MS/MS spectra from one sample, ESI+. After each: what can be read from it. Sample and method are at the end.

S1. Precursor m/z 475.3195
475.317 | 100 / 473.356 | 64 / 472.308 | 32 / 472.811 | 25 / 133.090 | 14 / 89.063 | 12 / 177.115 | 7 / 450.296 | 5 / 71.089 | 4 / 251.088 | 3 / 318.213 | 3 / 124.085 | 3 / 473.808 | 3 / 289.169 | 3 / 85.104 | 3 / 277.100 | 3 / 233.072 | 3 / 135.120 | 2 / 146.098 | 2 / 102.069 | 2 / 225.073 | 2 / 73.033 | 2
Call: Ion formula probably C27H43N2O5+. This spectrum alone may not be enough to confirm it. Some main peaks are unassigned, so the spectrum may be mixed. Retention time: 7.3 min.

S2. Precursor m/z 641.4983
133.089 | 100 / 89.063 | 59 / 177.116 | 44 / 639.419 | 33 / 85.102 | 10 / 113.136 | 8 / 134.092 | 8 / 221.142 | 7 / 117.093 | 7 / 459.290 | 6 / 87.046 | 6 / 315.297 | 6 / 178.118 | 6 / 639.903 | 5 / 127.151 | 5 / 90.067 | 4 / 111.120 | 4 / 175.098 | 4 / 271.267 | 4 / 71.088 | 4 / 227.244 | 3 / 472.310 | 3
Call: Low-mass fragments fit 87.046 C4H7O2+, 85.102 C6H13+. Formula: undetermined. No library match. Retention time: 7.3 min.

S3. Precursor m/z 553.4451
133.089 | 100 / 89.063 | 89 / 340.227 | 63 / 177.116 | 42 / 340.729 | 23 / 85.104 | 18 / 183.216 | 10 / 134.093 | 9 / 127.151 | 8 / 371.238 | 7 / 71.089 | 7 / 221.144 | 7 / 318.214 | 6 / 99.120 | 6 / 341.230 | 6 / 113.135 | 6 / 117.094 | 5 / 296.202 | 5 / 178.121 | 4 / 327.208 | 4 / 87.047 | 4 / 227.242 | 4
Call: Ion formula probably C28H61N2O8+. Another ion of the same compound would help confirm this. Some main peaks are unassigned, so the spectrum may be mixed. Retention time: 7.5 min.

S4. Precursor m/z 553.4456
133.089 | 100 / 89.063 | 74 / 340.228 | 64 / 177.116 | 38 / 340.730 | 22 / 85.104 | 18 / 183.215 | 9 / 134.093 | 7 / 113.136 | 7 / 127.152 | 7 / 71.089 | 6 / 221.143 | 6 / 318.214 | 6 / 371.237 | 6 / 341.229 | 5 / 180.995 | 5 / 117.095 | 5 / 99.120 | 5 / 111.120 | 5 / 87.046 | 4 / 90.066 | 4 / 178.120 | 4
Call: Ion formula probably C28H61N2O8+. Another ion of the same compound would help confirm this. Some main peaks are unassigned, so the spectrum may be mixed. Retention time: 7.5 min.

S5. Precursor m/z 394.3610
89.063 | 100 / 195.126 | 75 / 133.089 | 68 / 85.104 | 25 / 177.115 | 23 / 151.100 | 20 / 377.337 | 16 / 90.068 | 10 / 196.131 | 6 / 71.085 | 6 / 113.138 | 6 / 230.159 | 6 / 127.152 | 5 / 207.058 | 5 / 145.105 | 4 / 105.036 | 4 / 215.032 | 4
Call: Mass differences fit NH3 to 377.337. Low-mass fragments fit 71.085 C5H11+. Formula: undetermined. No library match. Retention time: 7.7 min.

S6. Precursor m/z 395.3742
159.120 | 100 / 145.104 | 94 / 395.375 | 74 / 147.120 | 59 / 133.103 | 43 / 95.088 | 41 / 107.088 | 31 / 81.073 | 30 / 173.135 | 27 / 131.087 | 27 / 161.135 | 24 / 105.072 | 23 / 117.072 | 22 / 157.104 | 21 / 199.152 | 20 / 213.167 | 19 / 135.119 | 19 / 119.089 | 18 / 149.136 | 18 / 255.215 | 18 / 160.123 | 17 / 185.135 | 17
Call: Formula: undetermined. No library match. Retention time: 7.8 min.

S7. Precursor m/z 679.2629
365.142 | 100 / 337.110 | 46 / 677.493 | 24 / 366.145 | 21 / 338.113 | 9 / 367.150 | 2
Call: Ranked ion formulas (unconfirmed): C33H43O15+, score 0.19. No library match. Retention time: 8.0 min.

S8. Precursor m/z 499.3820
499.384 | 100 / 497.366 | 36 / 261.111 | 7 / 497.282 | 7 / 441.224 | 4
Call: Ion formula probably C32H51O4+. A better scan would help confirm this. Retention time: 8.3 min.

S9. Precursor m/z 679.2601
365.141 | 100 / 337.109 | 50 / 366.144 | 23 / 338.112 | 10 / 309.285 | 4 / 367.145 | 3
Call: Ranked ion formulas (unconfirmed): C33H43O15+, score 0.43. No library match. Retention time: 8.5 min.

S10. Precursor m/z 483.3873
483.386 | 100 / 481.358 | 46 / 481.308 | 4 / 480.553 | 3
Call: Ion formula probably C30H52NaO3+. A better scan would help confirm this. Retention time: 8.6 min.

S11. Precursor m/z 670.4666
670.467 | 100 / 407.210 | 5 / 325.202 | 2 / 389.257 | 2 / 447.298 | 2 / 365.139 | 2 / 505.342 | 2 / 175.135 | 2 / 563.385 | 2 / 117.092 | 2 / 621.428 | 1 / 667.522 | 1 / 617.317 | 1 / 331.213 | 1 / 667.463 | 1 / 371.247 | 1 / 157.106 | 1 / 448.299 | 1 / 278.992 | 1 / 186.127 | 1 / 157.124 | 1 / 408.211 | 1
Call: Ranked ion formulas (unconfirmed): C40H64NO7+, score 0.19. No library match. Retention time: 8.8 min.

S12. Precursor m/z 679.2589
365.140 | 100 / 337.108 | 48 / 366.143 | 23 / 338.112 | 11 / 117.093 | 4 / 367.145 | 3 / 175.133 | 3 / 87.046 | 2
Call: Ranked ion formulas (unconfirmed): C33H43O15+, score 0.53; C31H44NaO15+, score 0.29. Top candidate: [M+H]+ of C33H42O15. Under C33H43O15+: fragment formulas: 365.140 C22H21O5+, 337.108 C20H17O5+, 117.093 C6H13O2+. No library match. Retention time: 9.0 min.

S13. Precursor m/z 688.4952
117.093 | 100 = C6H13O2+ / 175.134 | 82 = C9H19O3+ / 447.297 | 74 = C23H43O8+ / 389.256 | 52 = C20H37O7+ / 505.340 | 37 = C26H49O9+ / 563.384 | 33 = C29H55O10+ / 233.177 | 33 = C12H25O4+ / 621.423 | 32 / 313.202 | 31 = C17H29O5+ / 679.465 | 30 / 157.125 | 21 / 157.105 | 21 / 371.246 | 20 / 99.083 | 19 = C6H11O+ / 506.349 | 16 / 337.107 | 15 / 448.304 | 15 / 686.462 | 14 / 545.369 | 14 = C29H53O9+ / 390.260 | 13 / 331.211 | 13 = C17H31O6+ / 108.088 | 13
Call: Ion formula probably C37H70NO10+. Another ion of the same compound would help confirm this. Confidence 0.55. Retention time: 9.0 min.

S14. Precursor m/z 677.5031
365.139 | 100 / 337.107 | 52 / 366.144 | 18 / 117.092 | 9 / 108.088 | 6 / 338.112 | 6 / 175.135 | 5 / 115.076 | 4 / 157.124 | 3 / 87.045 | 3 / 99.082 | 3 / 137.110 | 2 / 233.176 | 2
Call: Ion formula probably C37H70N2NaO7+. A better scan would help confirm this. Retention time: 9.0 min.

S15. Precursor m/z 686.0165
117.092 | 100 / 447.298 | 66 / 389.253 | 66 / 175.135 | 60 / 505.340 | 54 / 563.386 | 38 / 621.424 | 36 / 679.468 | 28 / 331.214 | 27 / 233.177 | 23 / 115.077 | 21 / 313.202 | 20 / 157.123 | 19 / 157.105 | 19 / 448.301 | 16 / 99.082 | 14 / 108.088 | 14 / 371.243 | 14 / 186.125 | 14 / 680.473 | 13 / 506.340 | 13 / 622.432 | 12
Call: Low-mass fragments fit 99.082 C6H11O+. Formula: undetermined. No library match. Retention time: 9.0 min.

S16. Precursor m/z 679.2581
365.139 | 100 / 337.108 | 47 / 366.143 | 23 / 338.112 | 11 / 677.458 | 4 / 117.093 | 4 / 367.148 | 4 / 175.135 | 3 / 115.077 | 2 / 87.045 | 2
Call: Ranked ion formulas (unconfirmed): C33H43O15+, score 0.40. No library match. Retention time: 9.1 min.

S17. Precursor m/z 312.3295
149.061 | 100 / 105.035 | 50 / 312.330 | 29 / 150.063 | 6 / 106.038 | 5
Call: The ion is C20H42NO+. A better scan would help confirm this. Some main peaks are unassigned, so the spectrum may be mixed. Retention time: 9.1 min.

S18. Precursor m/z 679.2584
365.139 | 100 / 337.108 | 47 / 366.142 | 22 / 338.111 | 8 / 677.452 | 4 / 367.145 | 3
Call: Ranked ion formulas (unconfirmed): C33H43O15+, score 0.44; C31H44NaO15+, score 0.14. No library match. Retention time: 9.1 min.

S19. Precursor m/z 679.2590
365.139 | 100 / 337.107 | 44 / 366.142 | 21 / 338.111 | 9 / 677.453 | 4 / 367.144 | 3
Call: Ranked ion formulas (unconfirmed): C33H43O15+, score 0.50; C31H44NaO15+, score 0.10. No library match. Retention time: 9.1 min.

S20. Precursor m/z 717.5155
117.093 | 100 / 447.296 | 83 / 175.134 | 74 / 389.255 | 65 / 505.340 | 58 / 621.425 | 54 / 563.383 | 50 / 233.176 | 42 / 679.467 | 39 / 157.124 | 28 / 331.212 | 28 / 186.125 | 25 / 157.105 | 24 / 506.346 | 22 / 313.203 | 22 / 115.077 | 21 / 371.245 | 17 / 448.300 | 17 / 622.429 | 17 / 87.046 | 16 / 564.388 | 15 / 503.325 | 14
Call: Low-mass fragments fit 115.077 C6H11O2+, 87.046 C4H7O2+. Formula: undetermined. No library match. Retention time: 9.2 min.

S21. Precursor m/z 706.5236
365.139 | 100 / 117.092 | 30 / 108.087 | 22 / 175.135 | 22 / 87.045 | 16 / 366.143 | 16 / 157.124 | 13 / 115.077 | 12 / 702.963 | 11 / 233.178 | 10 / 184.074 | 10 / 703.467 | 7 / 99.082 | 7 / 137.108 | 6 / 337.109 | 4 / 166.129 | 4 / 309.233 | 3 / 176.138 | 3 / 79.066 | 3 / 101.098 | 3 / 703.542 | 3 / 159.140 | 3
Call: Low-mass fragments fit 137.108 C8H13N2+, 99.082 C6H11O+, 87.045 C4H7O2+. Formula: undetermined. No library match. Retention time: 9.2 min.

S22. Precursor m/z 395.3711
145.102 | 100 = C11H13+ / 159.118 | 98 = C12H15+ / 395.372 | 77 = precursor / 147.118 | 49 = C11H15+ / 133.103 | 46 = C10H13+ / 109.102 | 33 = C8H13+ / 81.072 | 27 / 105.071 | 27 = C8H9+ / 95.087 | 26 = C7H11+ / 107.087 | 23 = C8H11+ / 157.102 | 23 = C12H13+ / 173.133 | 23 = C13H17+ / 199.150 | 21 = C15H19+ / 131.087 | 19 = C10H11+ / 185.136 | 17 / 161.132 | 16 = C12H17+ / 119.088 | 15 = C9H11+ / 93.071 | 14 = C7H9+ / 135.117 | 14 = C10H15+ / 213.166 | 14 = C16H21+ / 117.071 | 13 = C9H9+ / 146.107 | 12
Call: Ion C29H47+, likely [M+H-2H2O]+ of C29H50O2; structure open. Class: Steroids and steroid derivatives. Confidence 0.90. Retention time: 9.3 min.

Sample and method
Sample origin: Homo sapiens
Mass spectrometer: maXis
Preparation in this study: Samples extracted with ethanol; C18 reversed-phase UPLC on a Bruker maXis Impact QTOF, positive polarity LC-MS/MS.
Clinical group: healthy late preterm infant
Material: feces
Method: C18 RP-UPLC maXis Impact positive mode
